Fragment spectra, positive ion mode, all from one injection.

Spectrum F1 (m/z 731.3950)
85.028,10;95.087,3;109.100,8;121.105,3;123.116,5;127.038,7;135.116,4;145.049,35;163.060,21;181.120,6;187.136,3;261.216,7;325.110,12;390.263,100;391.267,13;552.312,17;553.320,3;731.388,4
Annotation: Small ions: 85.028 C4H5O2+. No formula scored well. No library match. Retention time: 399 s.

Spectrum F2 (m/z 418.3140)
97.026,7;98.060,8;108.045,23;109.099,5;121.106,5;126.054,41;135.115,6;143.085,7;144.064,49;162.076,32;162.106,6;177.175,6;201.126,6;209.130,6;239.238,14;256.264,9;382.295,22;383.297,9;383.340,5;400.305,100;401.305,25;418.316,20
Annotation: Ion formula probably C22H44NO6+. Estimated probability 0.63. Retention time: 399 s.
Assigned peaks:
  418.316 C22H44NO6+ precursor
  400.305 C22H42NO5+
  382.295 C22H40NO4+
  201.126 C14H17O+
  162.076 C6H12NO4+
  144.064 C6H10NO3+
  143.085 C11H11+
  126.054 C6H8NO2+
  108.045 C6H6NO+
  98.060 C5H8NO+

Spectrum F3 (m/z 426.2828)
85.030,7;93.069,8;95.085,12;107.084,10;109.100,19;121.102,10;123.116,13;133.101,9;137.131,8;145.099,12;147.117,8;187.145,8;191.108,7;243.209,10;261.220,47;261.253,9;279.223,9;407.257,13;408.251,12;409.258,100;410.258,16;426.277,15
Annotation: Tentative formulas, best first: C23H40NO6+, score 0.68. The first would be C23H36O6 as [M+NH4]+. Under C23H40NO6+: peaks explained: 409.258 C23H37O6+, 261.220 C18H29O+, 95.085 C7H11+, 93.069 C7H9+. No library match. Retention time: 403 s.

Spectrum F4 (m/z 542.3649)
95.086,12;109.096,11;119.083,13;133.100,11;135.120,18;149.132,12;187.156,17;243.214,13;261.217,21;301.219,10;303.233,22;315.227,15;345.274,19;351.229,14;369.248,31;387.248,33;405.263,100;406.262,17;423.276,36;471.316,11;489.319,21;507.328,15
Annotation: Losses from the precursor: H2O + NH3 to 507.328. No formula scored well. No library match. Retention time: 423 s.

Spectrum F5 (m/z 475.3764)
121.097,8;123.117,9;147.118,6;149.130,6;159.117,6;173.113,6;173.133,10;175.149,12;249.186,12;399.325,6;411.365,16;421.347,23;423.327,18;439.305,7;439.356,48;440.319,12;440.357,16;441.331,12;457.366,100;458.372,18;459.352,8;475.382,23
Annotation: C30H51O4+; most likely C30H50O4 as [M+H]+. No structure assigned. Estimated probability 0.78. Retention time: 438 s.
Assigned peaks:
  475.382 C30H51O4+ precursor
  457.366 C30H49O3+
  439.356 C30H47O2+
  421.347 C30H45O+
  399.325 C27H43O2+
  159.117 C12H15+

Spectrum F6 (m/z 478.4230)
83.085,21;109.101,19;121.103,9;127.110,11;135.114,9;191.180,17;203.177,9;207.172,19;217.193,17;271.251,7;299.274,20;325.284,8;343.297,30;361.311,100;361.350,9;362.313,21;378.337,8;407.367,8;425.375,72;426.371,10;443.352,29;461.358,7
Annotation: Small ions: 109.101 C8H13+, 83.085 C6H11+. No formula scored well. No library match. Retention time: 443 s.

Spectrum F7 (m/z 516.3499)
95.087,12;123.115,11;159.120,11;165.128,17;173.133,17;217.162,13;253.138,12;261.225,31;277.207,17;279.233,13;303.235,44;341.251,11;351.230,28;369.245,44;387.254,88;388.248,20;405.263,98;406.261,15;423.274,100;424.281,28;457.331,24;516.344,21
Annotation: Ion formula probably C27H50NO8+. This scan alone may not settle the call. Retention time: 406 s.

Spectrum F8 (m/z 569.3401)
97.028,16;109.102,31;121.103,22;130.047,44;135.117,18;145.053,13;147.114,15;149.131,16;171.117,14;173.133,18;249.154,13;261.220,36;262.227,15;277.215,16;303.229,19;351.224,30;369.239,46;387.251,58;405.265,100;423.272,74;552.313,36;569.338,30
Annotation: Losses from the precursor: NH3 to 552.313. Small ions: 97.028 C5H5O2+. No formula scored well. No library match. Retention time: 416 s.

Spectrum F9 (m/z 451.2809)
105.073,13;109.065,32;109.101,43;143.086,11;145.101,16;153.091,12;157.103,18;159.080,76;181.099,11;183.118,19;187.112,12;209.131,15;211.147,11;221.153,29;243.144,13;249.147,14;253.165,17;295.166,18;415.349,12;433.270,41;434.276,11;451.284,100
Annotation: Losses from the precursor: H2O to 433.270. Small ions: 153.091 C9H13O2+, 145.101 C11H13+, 109.101 C8H13+, 109.065 C7H9O+. Tentative formulas, best first: C27H40NaO4+, score 0.17. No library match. Retention time: 417 s.

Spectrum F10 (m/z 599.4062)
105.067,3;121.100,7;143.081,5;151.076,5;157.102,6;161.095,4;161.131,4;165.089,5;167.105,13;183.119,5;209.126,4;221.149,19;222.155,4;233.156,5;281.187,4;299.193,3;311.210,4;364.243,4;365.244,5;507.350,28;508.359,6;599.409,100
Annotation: The ion is C40H55O4+. This scan alone may not settle the call. Retention time: 392 s.

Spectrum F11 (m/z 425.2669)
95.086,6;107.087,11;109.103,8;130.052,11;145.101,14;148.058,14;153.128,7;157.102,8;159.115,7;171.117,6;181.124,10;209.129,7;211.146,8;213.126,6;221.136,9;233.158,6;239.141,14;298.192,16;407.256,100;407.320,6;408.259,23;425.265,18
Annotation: Ion formula probably C27H37O4+. Estimated probability 0.60. Retention time: 393 s.
Assigned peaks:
  425.265 C27H37O4+ precursor
  407.256 C27H35O3+
  298.192 C20H26O2+•
  213.126 C15H17O+
  171.117 C13H15+
  157.102 C12H13+
  145.101 C11H13+
  95.086 C7H11+

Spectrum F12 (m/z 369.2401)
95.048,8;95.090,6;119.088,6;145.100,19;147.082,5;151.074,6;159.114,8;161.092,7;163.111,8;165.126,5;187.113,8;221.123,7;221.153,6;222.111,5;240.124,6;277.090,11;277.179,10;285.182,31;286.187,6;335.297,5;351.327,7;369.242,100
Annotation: Small ions: 161.092 C6H13N2O3+, 145.100 C11H13+. No formula scored well. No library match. Retention time: 432 s.

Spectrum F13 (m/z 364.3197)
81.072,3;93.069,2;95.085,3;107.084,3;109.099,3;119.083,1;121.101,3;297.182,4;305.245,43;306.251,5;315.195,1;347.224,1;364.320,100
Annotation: C23H42NO2+; most likely C23H42NO2 as [M]+. No structure assigned. This scan alone may not settle the call. Estimated probability 0.77. Retention time: 396 s.
Assigned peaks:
  364.320 C23H42NO2+ precursor
  305.245 C20H33O2+
  107.084 C8H11+
  95.085 C7H11+

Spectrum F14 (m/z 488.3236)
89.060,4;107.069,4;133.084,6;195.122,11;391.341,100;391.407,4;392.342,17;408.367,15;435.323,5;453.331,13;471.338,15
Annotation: Tentatively CCCCCCCCCCCCCCOCCOCCOCCOCCOS(=O)(=O)O or a related isomer (C22H46O8S, [M+NH4]+). Likely class: Organic sulfuric acids and derivatives. Estimated probability 0.59. Retention time: 444 s.
Candidates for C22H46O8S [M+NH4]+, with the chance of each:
  0.59 CCCCCCCCCCCCCCOCCOCCOCCOCCOS(=O)(=O)O
  0.41 other
Assigned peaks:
  391.341 C22H47O5+
  195.122 C8H19O5+

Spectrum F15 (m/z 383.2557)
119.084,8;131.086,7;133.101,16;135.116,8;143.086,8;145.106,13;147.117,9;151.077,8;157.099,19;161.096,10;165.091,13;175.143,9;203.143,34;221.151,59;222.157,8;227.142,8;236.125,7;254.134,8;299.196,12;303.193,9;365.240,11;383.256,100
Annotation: Ion formula probably C25H35O3+. May be an in-source fragment. Retention time: 439 s.

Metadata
Source given for the study: eudicotyledons
MS platform: Maxis II q-TOF
Preparation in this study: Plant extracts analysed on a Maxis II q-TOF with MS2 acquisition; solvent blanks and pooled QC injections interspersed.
Title: Various plant parts
